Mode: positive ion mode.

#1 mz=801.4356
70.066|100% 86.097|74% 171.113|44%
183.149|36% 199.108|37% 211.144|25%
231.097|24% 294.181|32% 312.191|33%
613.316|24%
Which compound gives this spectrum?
Small ions: 86.097 C5H12N+, 70.066 C4H8N+. Often a marker: 86.097 (leucine or isoleucine immonium), 70.066 (proline immonium); isomers are possible. No formula scored well. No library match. RT 4.3 min.

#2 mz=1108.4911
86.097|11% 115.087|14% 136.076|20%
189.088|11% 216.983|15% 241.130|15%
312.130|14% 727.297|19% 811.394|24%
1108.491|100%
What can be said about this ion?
Small ions: 136.076 C8H10NO+, 115.087 C5H11N2O+. Often a marker: 136.076 (tyrosine immonium); isomers are possible. No formula scored well. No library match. RT 3.9 min.

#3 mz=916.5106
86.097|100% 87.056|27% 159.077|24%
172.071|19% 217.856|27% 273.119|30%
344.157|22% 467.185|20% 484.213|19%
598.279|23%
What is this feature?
Small ions: 159.077 C6H11N2O3+, 87.056 C3H7N2O+, 86.097 C5H12N+. Often a marker: 86.097 (leucine or isoleucine immonium); isomers are possible. No formula scored well. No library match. RT 4.1 min.

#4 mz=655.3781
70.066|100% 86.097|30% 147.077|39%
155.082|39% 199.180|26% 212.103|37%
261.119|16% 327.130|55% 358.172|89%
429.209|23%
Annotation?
Small ions: 155.082 C7H11N2O2+, 147.077 C5H11N2O3+, 86.097 C5H12N+, 70.066 C4H8N+. Often a marker: 86.097 (leucine or isoleucine immonium), 70.066 (proline immonium); isomers are possible. No formula scored well. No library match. RT 3.4 min.

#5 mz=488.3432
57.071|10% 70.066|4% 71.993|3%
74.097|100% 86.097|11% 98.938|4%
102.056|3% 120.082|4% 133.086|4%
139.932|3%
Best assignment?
Small ions: 86.097 C5H12N+, 74.097 C4H12N+. No formula scored well. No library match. RT 4.4 min.

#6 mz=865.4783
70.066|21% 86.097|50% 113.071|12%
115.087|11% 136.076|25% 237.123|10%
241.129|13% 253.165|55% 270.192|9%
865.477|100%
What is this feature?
Small ions: 136.076 C8H10NO+, 115.087 C5H11N2O+, 113.071 C5H9N2O+, 86.097 C5H12N+, 70.066 C4H8N+. Often a marker: 136.076 (tyrosine immonium), 86.097 (leucine or isoleucine immonium), 70.066 (proline immonium); isomers are possible. No formula scored well. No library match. RT 3.8 min.

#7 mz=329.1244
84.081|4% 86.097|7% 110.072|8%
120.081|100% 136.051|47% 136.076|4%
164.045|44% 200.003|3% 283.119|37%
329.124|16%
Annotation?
Best ion formula, uncertain: C16H17N4O4+. RT 3.7 min.
Annotated peaks: 110.072: C5H8N3+ | 120.081: C8H10N+ | 136.051: C6H6N3O+ | 164.045: C7H6N3O2+ | 283.119: C15H15N4O2+ | 329.124: precursor

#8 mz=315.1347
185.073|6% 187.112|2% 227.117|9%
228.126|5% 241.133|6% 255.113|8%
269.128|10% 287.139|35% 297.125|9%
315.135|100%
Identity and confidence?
Likely formula C17H18N2O4 ([M+H]+, ion C17H19N2O4+). RT 4.1 min.
Annotated peaks: 187.112: C13H15O+ | 228.126: C14H16N2O+• | 241.133: C15H17N2O+ | 255.113: C15H15N2O2+ | 287.139: C16H19N2O3+ | 297.125: C17H17N2O3+ | 315.135: precursor
Structure candidates for C17H18N2O4 [M+H]+, most likely first: C=CC1=C(C)C(=O)NC1=Cc1[nH]c(C=O)c(CCC(=O)O)c1C (0.14) | C=CC1=C(C)C(=Cc2[nH]c(C=O)c(CCC(=O)O)c2C)NC1=O (0.06) | other (0.80)

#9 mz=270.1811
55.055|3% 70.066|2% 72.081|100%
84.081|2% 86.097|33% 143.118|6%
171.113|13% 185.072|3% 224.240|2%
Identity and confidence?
Ranked ion formulas (unconfirmed): C13H24N3O3+ 0.85. The first would be C13H23N3O3 as [M+H]+. Under C13H24N3O3+: fragments: 171.113 C8H15N2O2+, 143.118 C7H15N2O+, 86.097 C5H12N+, 72.081 C4H10N+. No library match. RT 4.3 min.

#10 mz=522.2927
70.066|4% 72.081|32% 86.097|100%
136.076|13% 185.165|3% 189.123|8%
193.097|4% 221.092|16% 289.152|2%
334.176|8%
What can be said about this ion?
Small ions: 86.097 C5H12N+, 72.081 C4H10N+. Often a marker: 86.097 (leucine or isoleucine immonium); isomers are possible. No formula scored well. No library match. RT 4.3 min.

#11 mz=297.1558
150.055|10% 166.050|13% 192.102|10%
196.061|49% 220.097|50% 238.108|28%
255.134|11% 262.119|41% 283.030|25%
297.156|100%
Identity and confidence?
Losses from the precursor: H2O + NH3 to 262.119. Small ions: 166.050 C8H8NO3+. Ranked ion formulas (unconfirmed): C13H21N4O4+ 0.47. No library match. RT 3.5 min.

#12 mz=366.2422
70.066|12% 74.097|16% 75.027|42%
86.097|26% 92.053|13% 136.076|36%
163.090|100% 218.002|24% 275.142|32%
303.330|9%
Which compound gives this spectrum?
Small ions: 136.076 C8H10NO+, 86.097 C5H12N+, 74.097 C4H12N+. Often a marker: 136.076 (tyrosine immonium), 86.097 (leucine or isoleucine immonium); isomers are possible. No formula scored well. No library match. RT 3.9 min.

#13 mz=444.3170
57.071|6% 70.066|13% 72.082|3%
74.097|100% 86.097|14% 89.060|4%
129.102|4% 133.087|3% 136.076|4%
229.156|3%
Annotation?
Small ions: 86.097 C5H12N+, 74.097 C4H12N+, 70.066 C4H8N+, 57.071 C4H9+. No formula scored well. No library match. RT 4.0 min.

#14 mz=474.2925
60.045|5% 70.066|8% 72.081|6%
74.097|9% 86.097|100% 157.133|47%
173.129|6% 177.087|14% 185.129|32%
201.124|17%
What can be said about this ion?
Best ion formula, uncertain: C21H40N5O7+. The call may need more than this one scan. RT 3.8 min.
Annotated peaks: 60.045: C2H6NO+ | 70.066: C4H8N+ | 72.081: C4H10N+ | 74.097: C4H12N+ | 86.097: C5H12N+ | 157.133: C8H17N2O+ | 173.129: C8H17N2O2+ | 185.129: C9H17N2O2+ | 201.124: C9H17N2O3+

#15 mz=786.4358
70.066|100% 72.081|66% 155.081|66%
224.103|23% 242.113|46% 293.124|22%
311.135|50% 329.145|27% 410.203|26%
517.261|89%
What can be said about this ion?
Small ions: 155.081 C7H11N2O2+, 72.081 C4H10N+, 70.066 C4H8N+. Often a marker: 70.066 (proline immonium); isomers are possible. No formula scored well. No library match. RT 4.3 min.

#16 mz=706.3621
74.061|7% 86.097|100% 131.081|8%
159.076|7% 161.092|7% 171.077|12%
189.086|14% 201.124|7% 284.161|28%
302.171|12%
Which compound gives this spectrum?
Small ions: 171.077 C7H11N2O3+, 86.097 C5H12N+, 74.061 C3H8NO+. Often a marker: 86.097 (leucine or isoleucine immonium); isomers are possible. No formula scored well. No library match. RT 4.3 min.

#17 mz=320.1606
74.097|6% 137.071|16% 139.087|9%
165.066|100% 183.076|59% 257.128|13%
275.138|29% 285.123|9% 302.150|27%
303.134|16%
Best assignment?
Likely formula C16H21N3O4 ([M+H]+, ion C16H22N3O4+). RT 4.5 min.
Annotated peaks: 74.097: C4H12N+ | 137.071: C7H9N2O+ | 139.087: C7H11N2O+ | 165.066: C8H9N2O2+ | 183.076: C8H11N2O3+ | 257.128: C15H17N2O2+ | 302.150: C16H20N3O3+

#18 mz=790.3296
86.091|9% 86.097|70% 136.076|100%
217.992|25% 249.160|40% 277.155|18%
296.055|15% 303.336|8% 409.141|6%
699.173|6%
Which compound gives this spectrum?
Small ions: 136.076 C8H10NO+, 86.097 C5H12N+. Often a marker: 136.076 (tyrosine immonium), 86.097 (leucine or isoleucine immonium); isomers are possible. No formula scored well. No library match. RT 4.5 min.

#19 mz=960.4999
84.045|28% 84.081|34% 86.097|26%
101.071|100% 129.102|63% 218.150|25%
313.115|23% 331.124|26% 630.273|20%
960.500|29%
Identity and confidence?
Small ions: 129.102 C6H13N2O+, 101.071 C4H9N2O+, 86.097 C5H12N+, 84.081 C5H10N+, 84.045 C4H6NO+. Often a marker: 86.097 (leucine or isoleucine immonium), 84.081 (lysine or pipecolate immonium), 84.045 (glutamate or glutamine fragment); isomers are possible. No formula scored well. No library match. RT 3.9 min.

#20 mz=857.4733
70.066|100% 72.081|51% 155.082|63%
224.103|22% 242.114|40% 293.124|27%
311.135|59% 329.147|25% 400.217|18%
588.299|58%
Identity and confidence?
Small ions: 155.082 C7H11N2O2+, 72.081 C4H10N+, 70.066 C4H8N+. Often a marker: 70.066 (proline immonium); isomers are possible. No formula scored well. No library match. RT 4.3 min.

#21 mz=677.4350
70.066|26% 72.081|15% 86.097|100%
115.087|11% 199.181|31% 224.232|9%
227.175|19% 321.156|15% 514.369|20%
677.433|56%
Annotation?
Small ions: 115.087 C5H11N2O+, 86.097 C5H12N+, 72.081 C4H10N+, 70.066 C4H8N+. Often a marker: 86.097 (leucine or isoleucine immonium), 70.066 (proline immonium); isomers are possible. No formula scored well. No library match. RT 4.5 min.

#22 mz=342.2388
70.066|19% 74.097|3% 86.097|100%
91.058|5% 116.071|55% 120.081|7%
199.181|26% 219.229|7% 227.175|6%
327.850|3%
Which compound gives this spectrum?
[M+H]+ of C17H31N3O4; a weak lead is Ile-Ile-Pro, CCC(C)C(N)C(=O)NC(C(=O)N1CCCC1C(=O)O)C(C)CC or something close to it. Likely class: Carboxylic acids and derivatives. RT 3.5 min.
Annotated peaks: 70.066: C4H8N+ | 86.097: C5H12N+ | 116.071: C5H10NO2+ | 120.081: C8H10N+ | 199.181: C11H23N2O+ | 227.175: C12H23N2O2+
Structure candidates for C17H31N3O4 [M+H]+, most likely first: Ile-Ile-Pro, CCC(C)C(N)C(=O)NC(C(=O)N1CCCC1C(=O)O)C(C)CC (0.25) | Ile-Leu-Pro, CCC(C)C(N)C(=O)NC(CC(C)C)C(=O)N1CCCC1C(=O)O (0.08) | Leu-Ile-Pro, CCC(C)C(NC(=O)C(N)CC(C)C)C(=O)N1CCCC1C(=O)O (0.05) | Leu-Leu-Pro, CC(C)CC(N)C(=O)NC(CC(C)C)C(=O)N1CCCC1C(=O)O (0.05) | other (0.57)

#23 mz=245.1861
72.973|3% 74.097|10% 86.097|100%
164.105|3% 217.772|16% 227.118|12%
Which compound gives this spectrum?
Likely formula C12H24N2O3 ([M+H]+, ion C12H25N2O3+). RT 3.3 min.
Annotated peaks: 74.097: C4H12N+ | 86.097: C5H12N+
Structure candidates for C12H24N2O3 [M+H]+, most likely first: Leucylleucine, CC(C)CC(N)C(=O)NC(CC(C)C)C(=O)O (0.29) | other (0.71)

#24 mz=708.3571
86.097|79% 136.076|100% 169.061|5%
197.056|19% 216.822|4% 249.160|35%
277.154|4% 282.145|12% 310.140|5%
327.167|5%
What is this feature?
Small ions: 169.061 C7H9N2O3+, 136.076 C8H10NO+, 86.097 C5H12N+. Often a marker: 136.076 (tyrosine immonium), 86.097 (leucine or isoleucine immonium); isomers are possible. No formula scored well. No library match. RT 4.5 min.

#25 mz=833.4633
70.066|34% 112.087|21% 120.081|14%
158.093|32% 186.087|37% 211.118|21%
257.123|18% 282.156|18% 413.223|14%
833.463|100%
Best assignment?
Small ions: 158.093 C6H12N3O2+, 120.081 C8H10N+, 112.087 C5H10N3+, 70.066 C4H8N+. Often a marker: 120.081 (phenylalanine immonium), 70.066 (proline immonium); isomers are possible. No formula scored well. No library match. RT 4.1 min.

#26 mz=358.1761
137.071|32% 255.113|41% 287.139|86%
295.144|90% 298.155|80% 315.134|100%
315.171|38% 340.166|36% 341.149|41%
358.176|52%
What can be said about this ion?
Ion formula C19H24N3O4+; adduct and structure open. RT 4.6 min.
Annotated peaks: 137.071: C7H9N2O+ | 255.113: C15H15N2O2+ | 287.139: C16H19N2O3+ | 295.144: C18H19N2O2+ | 298.155: C17H20N3O2+ | 315.171: C18H23N2O3+ | 340.166: C19H22N3O3+ | 358.176: precursor

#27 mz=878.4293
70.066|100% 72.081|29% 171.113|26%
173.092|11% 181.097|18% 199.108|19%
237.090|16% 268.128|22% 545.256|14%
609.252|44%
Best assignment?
Small ions: 171.113 C8H15N2O2+, 72.081 C4H10N+, 70.066 C4H8N+. Often a marker: 70.066 (proline immonium); isomers are possible. No formula scored well. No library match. RT 3.8 min.

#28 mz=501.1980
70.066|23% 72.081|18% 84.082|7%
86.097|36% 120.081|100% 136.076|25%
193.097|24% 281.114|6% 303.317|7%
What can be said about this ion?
Best ion formula, uncertain: C24H29N4O8+. RT 4.3 min.
Annotated peaks: 70.066: C4H8N+ | 72.081: C4H10N+ | 84.082: C5H10N+ | 86.097: C5H12N+ | 120.081: C8H10N+ | 136.076: C8H10NO+ | 193.097: C10H13N2O2+ | 281.114: C13H17N2O5+

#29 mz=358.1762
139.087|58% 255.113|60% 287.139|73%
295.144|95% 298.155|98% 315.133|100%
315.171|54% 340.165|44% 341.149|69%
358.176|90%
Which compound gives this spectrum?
Ion formula C19H24N3O4+; adduct and structure open. RT 4.1 min.
Annotated peaks: 139.087: C7H11N2O+ | 255.113: C15H15N2O2+ | 287.139: C16H19N2O3+ | 295.144: C18H19N2O2+ | 298.155: C17H20N3O2+ | 315.171: C18H23N2O3+ | 358.176: precursor

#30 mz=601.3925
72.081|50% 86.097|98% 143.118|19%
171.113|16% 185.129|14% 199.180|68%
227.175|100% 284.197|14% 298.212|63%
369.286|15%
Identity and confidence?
Small ions: 171.113 C8H15N2O2+, 143.118 C7H15N2O+, 86.097 C5H12N+, 72.081 C4H10N+. Often a marker: 86.097 (leucine or isoleucine immonium); isomers are possible. Ranked ion formulas (unconfirmed): C28H53N6O8+ 0.10. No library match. RT 4.5 min.

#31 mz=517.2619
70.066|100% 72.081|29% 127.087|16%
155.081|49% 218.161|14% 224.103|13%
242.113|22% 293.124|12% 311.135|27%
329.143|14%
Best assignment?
Best ion formula, uncertain: C21H37N6O9+. The call may need more than this one scan. RT 4.3 min.
Annotated peaks: 70.066: C4H8N+ | 72.081: C4H10N+ | 127.087: C6H11N2O+ | 155.081: C7H11N2O2+ | 224.103: C10H14N3O3+ | 242.113: C10H16N3O4+ | 293.124: C12H21O8+ | 311.135: C12H23O9+

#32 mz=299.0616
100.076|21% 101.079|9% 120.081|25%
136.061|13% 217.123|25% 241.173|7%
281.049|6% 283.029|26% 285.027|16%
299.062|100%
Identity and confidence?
No formula scored well. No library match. RT 3.2 min.

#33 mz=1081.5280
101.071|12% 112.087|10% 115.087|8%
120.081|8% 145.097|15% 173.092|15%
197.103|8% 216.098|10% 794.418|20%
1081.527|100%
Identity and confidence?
Small ions: 173.092 C7H13N2O3+, 120.081 C8H10N+, 115.087 C5H11N2O+, 112.087 C5H10N3+, 101.071 C4H9N2O+. Often a marker: 120.081 (phenylalanine immonium); isomers are possible. No formula scored well. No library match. RT 3.5 min.

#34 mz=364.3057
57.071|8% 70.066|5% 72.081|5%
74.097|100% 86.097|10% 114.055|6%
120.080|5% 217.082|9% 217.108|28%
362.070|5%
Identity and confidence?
Best ion formula, uncertain: C19H42NO5+. RT 4.4 min.
Annotated peaks: 57.071: C4H9+ | 70.066: C4H8N+ | 72.081: C4H10N+ | 74.097: C4H12N+ | 86.097: C5H12N+ | 114.055: C5H8NO2+ | 120.080: C8H10N+

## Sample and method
Organism or sample type: Phormidium molle SAG 26.99
Instrument: Q Exactive HF
This injection: material: culture supernatant (SPE); extract: solid-phase extraction of supernatant; method: C18 reverse phase, positive ESI, Q Exactive HF
Project: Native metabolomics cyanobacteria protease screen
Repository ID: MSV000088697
